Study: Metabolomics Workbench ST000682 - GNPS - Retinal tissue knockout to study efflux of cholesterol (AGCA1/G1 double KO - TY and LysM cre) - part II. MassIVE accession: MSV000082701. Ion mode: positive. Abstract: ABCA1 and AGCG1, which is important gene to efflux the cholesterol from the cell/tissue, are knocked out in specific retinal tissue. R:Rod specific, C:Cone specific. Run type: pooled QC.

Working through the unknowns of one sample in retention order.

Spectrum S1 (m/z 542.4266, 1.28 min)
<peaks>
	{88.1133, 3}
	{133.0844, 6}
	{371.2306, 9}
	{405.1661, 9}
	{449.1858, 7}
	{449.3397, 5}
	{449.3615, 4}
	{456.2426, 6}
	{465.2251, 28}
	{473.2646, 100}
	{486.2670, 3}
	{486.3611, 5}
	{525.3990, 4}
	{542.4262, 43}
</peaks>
Ion formula probably C27H60NO9+. The call may need more than this one scan. Some main peaks are unassigned, so the spectrum may be mixed.

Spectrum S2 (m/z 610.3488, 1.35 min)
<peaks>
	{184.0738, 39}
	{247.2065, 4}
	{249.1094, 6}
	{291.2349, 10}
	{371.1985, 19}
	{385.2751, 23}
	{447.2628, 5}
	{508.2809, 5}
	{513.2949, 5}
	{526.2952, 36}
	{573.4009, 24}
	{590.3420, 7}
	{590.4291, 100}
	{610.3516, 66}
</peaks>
Ion formula probably C32H53NO8P+. A better scan would help confirm this.

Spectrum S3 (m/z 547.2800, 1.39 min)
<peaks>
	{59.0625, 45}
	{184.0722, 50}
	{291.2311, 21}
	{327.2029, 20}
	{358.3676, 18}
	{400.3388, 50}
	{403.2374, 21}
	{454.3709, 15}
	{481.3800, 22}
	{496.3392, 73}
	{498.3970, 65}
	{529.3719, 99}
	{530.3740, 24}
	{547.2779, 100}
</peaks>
Unassigned.

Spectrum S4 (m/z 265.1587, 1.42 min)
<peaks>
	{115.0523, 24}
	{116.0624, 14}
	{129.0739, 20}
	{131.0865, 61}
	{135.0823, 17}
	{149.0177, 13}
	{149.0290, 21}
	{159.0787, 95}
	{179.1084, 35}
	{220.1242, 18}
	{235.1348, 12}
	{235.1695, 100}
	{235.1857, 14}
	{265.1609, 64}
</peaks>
Ion formula C19H21O+; adduct and structure open. A better scan would help confirm this. Some main peaks are unassigned, so the spectrum may be mixed.

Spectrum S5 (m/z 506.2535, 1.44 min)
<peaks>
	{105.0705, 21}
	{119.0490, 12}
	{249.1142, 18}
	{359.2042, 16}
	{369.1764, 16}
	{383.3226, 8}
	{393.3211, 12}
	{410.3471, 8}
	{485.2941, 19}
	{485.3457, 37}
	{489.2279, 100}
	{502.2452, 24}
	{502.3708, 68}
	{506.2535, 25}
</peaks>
Ion formula probably C30H36NO6+.

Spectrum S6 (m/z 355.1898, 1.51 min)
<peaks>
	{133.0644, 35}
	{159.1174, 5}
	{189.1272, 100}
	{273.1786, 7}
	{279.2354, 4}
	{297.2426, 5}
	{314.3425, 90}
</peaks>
Ion formula probably C22H27O4+. Estimated probability 0.57.
Assigned peaks: m/z 189.1272 C13H17O+; m/z 159.1174 C12H15+; m/z 133.0644 C9H9O+

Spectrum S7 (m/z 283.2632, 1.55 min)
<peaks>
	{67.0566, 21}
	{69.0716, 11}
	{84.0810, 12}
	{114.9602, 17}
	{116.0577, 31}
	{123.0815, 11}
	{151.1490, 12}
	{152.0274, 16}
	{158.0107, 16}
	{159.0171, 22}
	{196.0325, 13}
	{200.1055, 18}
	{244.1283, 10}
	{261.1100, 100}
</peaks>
By mass alone: 151.1490 C11H19+.

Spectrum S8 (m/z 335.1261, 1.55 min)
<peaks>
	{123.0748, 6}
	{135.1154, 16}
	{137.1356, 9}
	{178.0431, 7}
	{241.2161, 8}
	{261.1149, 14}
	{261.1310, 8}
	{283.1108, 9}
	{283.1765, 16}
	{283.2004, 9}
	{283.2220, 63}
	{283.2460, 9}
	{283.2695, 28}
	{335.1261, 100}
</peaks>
Ion formula C19H20NaO4+; adduct and structure open. Another ion of the same compound would help confirm this.

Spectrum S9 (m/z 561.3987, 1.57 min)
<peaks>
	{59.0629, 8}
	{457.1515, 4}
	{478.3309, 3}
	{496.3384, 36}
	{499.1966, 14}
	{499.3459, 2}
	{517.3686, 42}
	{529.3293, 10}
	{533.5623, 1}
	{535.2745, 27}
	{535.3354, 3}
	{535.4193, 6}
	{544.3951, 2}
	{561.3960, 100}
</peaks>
Ion formula probably C28H58NaO9+. Estimated probability 0.56.
Assigned peaks: m/z 561.3960 C28H58NaO9+ precursor; m/z 517.3686 C26H54NaO8+
Structure candidates for C28H58O9 [M+Na]+, most likely first: Octaethylene glycol monododecyl ether, CCCCCCCCCCCCOCCOCCOCCOCCOCCOCCOCCOCCO: 0.47; something else: 0.53

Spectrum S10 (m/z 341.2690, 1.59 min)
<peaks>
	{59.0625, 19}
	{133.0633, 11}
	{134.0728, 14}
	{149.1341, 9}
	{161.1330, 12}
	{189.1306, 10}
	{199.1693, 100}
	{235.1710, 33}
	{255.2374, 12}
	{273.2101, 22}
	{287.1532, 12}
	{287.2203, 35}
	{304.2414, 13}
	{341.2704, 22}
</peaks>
Ion formula probably C20H37O4+. Estimated probability 0.81.
Assigned peaks: m/z 341.2704 C20H37O4+ precursor; m/z 304.2414 C20H32O2+•; m/z 287.2203 C16H31O4+; m/z 199.1693 C12H23O2+; m/z 161.1330 C12H17+; m/z 134.0728 C9H10O+•
Structure candidates for C20H36O4 [M+H]+, most likely first: 3-(5-cyclopropylpentanoyloxy)-2-methylundecanoic acid, CCCCCCCCC(OC(=O)CCCCC1CC1)C(C)C(=O)O: 0.10; something else: 0.90

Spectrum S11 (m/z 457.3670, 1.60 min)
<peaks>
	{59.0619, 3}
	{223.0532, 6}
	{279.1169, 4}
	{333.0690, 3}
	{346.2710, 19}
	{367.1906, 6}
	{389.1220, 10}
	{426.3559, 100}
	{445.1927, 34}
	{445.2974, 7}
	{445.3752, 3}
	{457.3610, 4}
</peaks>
Ion formula probably C30H49O3+. Some main peaks are unassigned, so the spectrum may be mixed.

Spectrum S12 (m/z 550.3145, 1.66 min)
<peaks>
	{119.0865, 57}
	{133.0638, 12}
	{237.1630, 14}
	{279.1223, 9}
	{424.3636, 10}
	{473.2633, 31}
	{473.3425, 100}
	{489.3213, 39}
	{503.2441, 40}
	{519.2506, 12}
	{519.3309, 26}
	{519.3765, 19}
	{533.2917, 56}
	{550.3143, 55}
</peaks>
By mass alone: 119.0865 C9H11+.

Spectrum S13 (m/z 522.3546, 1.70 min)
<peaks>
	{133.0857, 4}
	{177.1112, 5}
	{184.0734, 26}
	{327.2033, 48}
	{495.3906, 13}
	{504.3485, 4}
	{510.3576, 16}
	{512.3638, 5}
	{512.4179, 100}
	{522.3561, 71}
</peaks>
Ion formula C26H53NO7P+; adduct and structure open.

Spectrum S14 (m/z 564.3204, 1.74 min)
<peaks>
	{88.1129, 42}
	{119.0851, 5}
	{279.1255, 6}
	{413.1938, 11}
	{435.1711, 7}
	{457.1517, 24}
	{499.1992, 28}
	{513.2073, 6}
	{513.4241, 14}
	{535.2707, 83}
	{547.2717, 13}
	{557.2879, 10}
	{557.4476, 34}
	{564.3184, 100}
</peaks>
By mass alone: 119.0851 C9H11+, 88.1129 C5H14N+.

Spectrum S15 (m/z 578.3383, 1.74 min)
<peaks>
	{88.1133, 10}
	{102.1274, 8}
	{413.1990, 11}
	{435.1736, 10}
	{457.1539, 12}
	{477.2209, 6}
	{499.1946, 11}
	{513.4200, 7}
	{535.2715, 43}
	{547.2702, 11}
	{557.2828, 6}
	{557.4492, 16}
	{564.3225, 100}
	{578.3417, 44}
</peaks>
By mass alone: 102.1274 C6H16N+, 88.1133 C5H14N+.

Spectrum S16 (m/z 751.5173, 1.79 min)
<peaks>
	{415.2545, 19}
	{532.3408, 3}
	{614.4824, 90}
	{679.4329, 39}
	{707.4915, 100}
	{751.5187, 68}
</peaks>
Ion formula probably C37H76NaO13+. Another ion of the same compound would help confirm this.

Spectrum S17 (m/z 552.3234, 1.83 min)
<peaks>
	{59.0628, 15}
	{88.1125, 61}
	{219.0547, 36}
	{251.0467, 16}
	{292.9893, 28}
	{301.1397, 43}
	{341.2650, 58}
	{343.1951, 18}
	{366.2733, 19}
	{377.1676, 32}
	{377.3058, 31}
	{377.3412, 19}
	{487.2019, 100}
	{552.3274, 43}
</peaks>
By mass alone: 88.1125 C5H14N+.

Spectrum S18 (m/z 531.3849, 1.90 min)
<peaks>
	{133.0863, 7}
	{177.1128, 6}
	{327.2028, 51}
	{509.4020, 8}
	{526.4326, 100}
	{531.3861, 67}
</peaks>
Ion formula C27H56NaO8+; adduct and structure open. Another ion of the same compound would help confirm this.

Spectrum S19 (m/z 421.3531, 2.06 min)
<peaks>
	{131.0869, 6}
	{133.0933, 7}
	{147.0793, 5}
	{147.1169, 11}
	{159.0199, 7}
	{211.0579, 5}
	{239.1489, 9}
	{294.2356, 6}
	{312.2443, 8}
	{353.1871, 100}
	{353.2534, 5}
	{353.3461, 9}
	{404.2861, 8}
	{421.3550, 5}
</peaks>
Ion formula probably C23H49O6+. A better scan would help confirm this. Some main peaks are unassigned, so the spectrum may be mixed.

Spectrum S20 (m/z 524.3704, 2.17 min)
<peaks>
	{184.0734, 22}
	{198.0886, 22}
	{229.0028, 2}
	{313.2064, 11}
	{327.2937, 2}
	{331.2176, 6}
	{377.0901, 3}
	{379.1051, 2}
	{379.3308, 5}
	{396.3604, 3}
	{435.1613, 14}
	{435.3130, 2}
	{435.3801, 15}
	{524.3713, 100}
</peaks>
Ion formula probably C26H55NO7P+.

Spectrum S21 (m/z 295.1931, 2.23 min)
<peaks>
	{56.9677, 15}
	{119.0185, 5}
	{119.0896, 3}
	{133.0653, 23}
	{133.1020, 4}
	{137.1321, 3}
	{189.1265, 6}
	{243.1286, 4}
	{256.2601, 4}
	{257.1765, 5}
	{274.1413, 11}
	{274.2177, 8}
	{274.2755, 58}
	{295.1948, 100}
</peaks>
By mass alone: 137.1321 C10H17+, 133.1020 C10H13+.

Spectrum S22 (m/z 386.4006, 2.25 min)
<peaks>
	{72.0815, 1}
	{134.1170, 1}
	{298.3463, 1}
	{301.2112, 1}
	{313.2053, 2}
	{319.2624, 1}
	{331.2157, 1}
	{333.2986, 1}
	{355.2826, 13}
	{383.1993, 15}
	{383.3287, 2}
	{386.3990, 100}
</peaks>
Ion formula probably C24H52NO2+. Possibly formed in the source.

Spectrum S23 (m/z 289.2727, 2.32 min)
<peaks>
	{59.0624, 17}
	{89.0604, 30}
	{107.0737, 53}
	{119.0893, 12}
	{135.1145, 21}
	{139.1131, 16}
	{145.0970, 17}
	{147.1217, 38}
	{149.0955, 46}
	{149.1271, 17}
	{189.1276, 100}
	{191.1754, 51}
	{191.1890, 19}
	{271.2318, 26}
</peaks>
By mass alone: 89.0604 C4H9O2+. Possible markers: 89.0604 (polyethylene glycol unit).

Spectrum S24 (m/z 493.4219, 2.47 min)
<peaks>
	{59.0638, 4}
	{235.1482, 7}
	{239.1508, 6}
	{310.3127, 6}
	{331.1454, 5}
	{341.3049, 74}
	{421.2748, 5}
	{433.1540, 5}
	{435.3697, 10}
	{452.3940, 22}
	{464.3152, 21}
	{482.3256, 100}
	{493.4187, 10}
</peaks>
Ion formula C26H57N2O6+; adduct and structure open. Another ion of the same compound would help confirm this. Some main peaks are unassigned, so the spectrum may be mixed.

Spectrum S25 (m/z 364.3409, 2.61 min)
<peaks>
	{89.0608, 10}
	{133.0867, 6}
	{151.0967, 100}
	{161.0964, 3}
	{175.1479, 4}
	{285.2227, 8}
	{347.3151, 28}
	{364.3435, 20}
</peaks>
Likely 2-[2-(2-tetradecoxyethoxy)ethoxy]ethanol, CCCCCCCCCCCCCCOCCOCCOCCO or a close isomer (C20H42O4, [M+NH4]+). Class: Organooxygen compounds. Estimated probability 0.71.
Assigned peaks: m/z 364.3435 C20H46NO4+ precursor; m/z 347.3151 C20H43O4+; m/z 175.1479 C13H19+; m/z 151.0967 C6H15O4+
Structure candidates for C20H42O4 [M+NH4]+, most likely first: 2-[2-(2-tetradecoxyethoxy)ethoxy]ethanol, CCCCCCCCCCCCCCOCCOCCOCCO: 0.71; something else: 0.29

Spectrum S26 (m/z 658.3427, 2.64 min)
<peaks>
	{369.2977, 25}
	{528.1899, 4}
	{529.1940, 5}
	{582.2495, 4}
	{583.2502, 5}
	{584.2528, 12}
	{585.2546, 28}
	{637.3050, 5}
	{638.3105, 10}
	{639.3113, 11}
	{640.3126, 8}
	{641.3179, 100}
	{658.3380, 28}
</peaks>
Losses from the precursor: NH3 to 641.3179. Formula candidates: C39H46F2N3O4+ 0.09.

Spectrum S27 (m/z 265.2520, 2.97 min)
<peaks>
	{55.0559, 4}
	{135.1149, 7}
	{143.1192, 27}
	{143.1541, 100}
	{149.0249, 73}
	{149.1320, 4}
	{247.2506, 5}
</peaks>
Not annotated.

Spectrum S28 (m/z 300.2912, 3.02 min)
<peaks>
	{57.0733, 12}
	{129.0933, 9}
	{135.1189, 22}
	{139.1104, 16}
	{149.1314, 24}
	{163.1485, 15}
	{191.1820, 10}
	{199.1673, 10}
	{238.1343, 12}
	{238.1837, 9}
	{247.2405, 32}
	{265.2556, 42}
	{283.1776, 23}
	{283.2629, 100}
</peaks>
Ion formula probably C18H38NO2+. Another ion of the same compound would help confirm this.

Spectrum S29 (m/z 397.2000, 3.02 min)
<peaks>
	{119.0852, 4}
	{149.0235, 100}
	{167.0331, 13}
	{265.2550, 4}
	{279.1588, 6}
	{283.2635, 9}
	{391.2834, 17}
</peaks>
Ion formula probably C24H29O5+. Estimated probability 0.60.
Assigned peaks: m/z 279.1588 C16H23O4+; m/z 167.0331 C8H7O4+; m/z 149.0235 C8H5O3+
